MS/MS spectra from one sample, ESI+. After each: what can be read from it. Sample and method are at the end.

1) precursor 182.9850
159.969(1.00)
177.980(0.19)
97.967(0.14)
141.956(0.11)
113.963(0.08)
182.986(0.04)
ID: Likely inorganic or metal-containing ion. Observed at 600 s.

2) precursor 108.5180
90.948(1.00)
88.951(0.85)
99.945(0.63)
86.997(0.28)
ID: Likely inorganic or metal-containing ion. This scan alone may not settle the call. Observed at 599 s.

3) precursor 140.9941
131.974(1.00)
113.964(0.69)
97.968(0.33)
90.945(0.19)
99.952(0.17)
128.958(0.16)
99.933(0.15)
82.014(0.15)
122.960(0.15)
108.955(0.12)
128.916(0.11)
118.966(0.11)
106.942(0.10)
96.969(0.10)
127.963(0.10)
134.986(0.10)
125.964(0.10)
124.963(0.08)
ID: Ion formula probably C2H6O5P+. Some main peaks are unassigned, so the spectrum may be mixed. Observed at 598 s.

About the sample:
Species: Homo sapiens
Acquired on: maXis
Preparation in this study: Swabs extracted with 80% methanol containing sulfamethazine, sonicated, incubated, lyophilised; reverse-phase C18 LC-MS/MS on a maXis II QTOF, positive electrospray.
Run details: material: skin swab; treatment: decomposition of donor body outdoors; method: reverse phase C18, positive ESI, maXis II; extract: 80% methanol; clinical group: deceased
Project: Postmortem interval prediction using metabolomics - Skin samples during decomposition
